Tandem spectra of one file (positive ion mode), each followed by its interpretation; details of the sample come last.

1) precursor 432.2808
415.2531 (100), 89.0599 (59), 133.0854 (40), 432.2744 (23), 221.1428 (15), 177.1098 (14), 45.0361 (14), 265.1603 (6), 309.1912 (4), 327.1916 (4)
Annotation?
Likely Nonaethylene glycol, OCCOCCOCCOCCOCCOCCOCCOCCOCCO (C18H38O10, [M+NH4]+). Likely class: Organooxygen compounds. Retention time: 2.4 min.
Annotated peaks: 89.0599 C4H9O2+ (piece *CCOCCO) | 133.0854 C6H13O3+ (piece *CCOCCOCCO) | 415.2531 C18H39O10+
Chance of each structure for C18H38O10 [M+NH4]+: 84% Nonaethylene glycol, OCCOCCOCCOCCOCCOCCOCCOCCOCCO | 16% not listed

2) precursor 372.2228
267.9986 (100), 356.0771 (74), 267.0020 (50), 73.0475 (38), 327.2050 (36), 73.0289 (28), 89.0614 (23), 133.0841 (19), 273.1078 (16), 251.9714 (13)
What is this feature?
C15H34NO9+; most likely C15H30O9 as [M+NH4]+. No structure assigned. Much of the strong signal is not assigned to this ion. Retention time: 2.4 min.

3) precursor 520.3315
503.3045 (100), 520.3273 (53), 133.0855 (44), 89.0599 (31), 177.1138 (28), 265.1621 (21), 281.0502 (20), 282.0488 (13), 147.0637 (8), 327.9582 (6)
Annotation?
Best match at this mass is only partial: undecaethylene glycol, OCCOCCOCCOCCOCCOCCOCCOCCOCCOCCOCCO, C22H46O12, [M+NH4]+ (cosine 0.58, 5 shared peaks). No confident formula. Precursor loses NH3 to 503.3045. Low-mass fragments fit 89.0599 C4H9O2+. Commonly read as 89.0599 (polyethylene glycol unit), though other structures fit. Retention time: 2.5 min.

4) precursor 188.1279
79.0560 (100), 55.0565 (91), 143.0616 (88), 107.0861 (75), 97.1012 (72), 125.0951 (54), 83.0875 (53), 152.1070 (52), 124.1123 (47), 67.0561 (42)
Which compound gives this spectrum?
C9H18NO3+; most likely C9H17NO3 as [M+H]+. No structure assigned. This scan alone may not settle the call. Retention time: 2.6 min.
Annotated peaks: 97.1012 C7H13+ | 107.0861 C8H11+ | 124.1123 C8H14N+ | 125.0951 C8H13O+ | 152.1070 C9H14NO+
Chance of each structure for C9H17NO3 [M+H]+: 39% 9-amino-9-oxononanoic acid, NC(=O)CCCCCCCC(=O)O | 61% not listed

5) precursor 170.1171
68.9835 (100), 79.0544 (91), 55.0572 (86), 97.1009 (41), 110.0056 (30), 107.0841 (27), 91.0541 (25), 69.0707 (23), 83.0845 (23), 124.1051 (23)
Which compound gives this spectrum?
Composition C9H16NO2+; not identified further. Retention time: 2.7 min.
Annotated peaks: 69.0707 C5H9+ | 79.0544 C6H7+ | 83.0845 C6H11+ | 91.0541 C7H7+ | 97.1009 C7H13+ | 107.0841 C8H11+

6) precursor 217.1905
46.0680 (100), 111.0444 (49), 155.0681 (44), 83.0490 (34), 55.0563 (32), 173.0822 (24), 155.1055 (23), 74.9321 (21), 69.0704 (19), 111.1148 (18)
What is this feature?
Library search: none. No confident formula. Low-mass fragments fit 69.0704 C5H9+. Retention time: 2.7 min.

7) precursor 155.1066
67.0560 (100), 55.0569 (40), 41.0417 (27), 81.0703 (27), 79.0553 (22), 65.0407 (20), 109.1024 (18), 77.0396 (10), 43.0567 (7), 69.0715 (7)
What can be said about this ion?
Composition C9H15O2+; not identified further. This scan alone may not settle the call. Much of the strong signal is not assigned to this ion. Retention time: 2.8 min.

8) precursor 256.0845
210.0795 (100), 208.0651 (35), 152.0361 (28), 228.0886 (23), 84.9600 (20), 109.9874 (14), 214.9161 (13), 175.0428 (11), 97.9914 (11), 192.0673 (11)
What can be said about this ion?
Likely calcium adduct ion: CaC10H18NO4+. Retention time: 2.8 min.

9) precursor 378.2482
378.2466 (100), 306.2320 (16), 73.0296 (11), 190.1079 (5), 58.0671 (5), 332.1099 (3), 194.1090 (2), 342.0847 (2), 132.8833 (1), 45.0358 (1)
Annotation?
Ion formula probably C18H36NO7+. This scan alone may not settle the call. Retention time: 2.8 min.

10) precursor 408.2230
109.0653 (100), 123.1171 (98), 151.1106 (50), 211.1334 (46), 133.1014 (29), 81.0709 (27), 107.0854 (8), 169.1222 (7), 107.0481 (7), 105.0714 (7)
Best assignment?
C18H34NO9+; most likely C18H30O9 as [M+NH4]+. No structure assigned. Retention time: 2.8 min.
Annotated peaks: 81.0709 C6H9+ | 105.0714 C8H9+ | 107.0481 C7H7O+ | 107.0854 C8H11+ | 109.0653 C7H9O+ | 123.1171 C9H15+ | 133.1014 C10H13+ | 151.1106 C10H15O+ | 169.1222 C10H17O2+ | 211.1334 C12H19O3+

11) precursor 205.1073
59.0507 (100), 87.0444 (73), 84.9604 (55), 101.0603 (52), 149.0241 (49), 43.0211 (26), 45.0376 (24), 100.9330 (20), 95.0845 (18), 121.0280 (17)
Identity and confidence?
C9H17O5+; most likely C9H16O5 as [M+H]+. No structure assigned. Retention time: 2.9 min.
Annotated peaks: 59.0507 C3H7O+ | 87.0444 C4H7O2+ | 95.0845 C7H11+ | 101.0603 C5H9O2+ | 121.0280 C7H5O2+

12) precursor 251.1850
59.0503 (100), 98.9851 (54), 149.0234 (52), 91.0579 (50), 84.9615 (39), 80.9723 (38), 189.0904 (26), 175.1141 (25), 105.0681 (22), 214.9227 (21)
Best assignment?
Ion formula probably C12H27O5+. This spectrum alone may not be enough to confirm it. Much of the strong signal is not assigned to this ion. Retention time: 3.0 min.

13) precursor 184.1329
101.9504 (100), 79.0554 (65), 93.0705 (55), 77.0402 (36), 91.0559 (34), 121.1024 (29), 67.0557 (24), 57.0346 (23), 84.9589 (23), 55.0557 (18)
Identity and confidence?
Composition C10H18NO2+; not identified further. Retention time: 3.1 min.
Annotated peaks: 55.0557 C4H7+ | 57.0346 C3H5O+ | 67.0557 C5H7+ | 77.0402 C6H5+ | 79.0554 C6H7+ | 91.0559 C7H7+ | 93.0705 C7H9+ | 121.1024 C9H13+

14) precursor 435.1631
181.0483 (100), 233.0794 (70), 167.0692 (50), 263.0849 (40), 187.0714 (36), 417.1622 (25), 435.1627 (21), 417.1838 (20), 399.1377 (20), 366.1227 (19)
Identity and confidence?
Tentatively Ciwujiatone, COc1cc(C(=O)C2COC(c3cc(OC)c(O)c(OC)c3)C2CO)cc(OC)c1O or a related isomer (C22H26O9, [M+H]+). Likely class: Furanoid lignans. This scan alone may not settle the call. Retention time: 3.1 min.
Annotated peaks: 167.0692 C9H11O3+ | 181.0483 C9H9O4+ | 233.0794 C13H13O4+ | 435.1627 C22H27O9+ (precursor)
Chance of each structure for C22H26O9 [M+H]+: 36% Ciwujiatone, COc1cc(C(=O)C2COC(c3cc(OC)c(O)c(OC)c3)C2CO)cc(OC)c1O | 64% not listed

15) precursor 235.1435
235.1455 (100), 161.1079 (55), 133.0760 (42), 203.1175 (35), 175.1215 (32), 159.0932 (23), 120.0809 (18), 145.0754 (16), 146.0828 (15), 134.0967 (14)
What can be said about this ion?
[M+H]+ of C13H18N2O2; best candidate, uncertain: Fungerin, COC(=O)C=Cc1ncn(C)c1CC=C(C)C. Retention time: 3.2 min.
Annotated peaks: 120.0809 C8H10N+ | 133.0760 C8H9N2+ | 134.0967 C9H12N+ | 145.0754 C9H9N2+ | 159.0932 C10H11N2+ | 161.1079 C10H13N2+ | 175.1215 C11H15N2+ | 203.1175 C12H15N2O+ | 235.1455 C13H19N2O2+ (precursor)
Chance of each structure for C13H18N2O2 [M+H]+: 54% Fungerin, COC(=O)C=Cc1ncn(C)c1CC=C(C)C | 3% COC(=O)C1CC(C)=C(C)CC1c1cnc[nH]1 | 43% not listed

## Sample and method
Source given for the study: unidentified soil organisms
Acquired on: TripleTOF 5600
Method: positive mode, TripleTOF 5600
Material: soil
Dataset: Nitrogen deposition soil samples
Tags: untargeted soil metabolomics
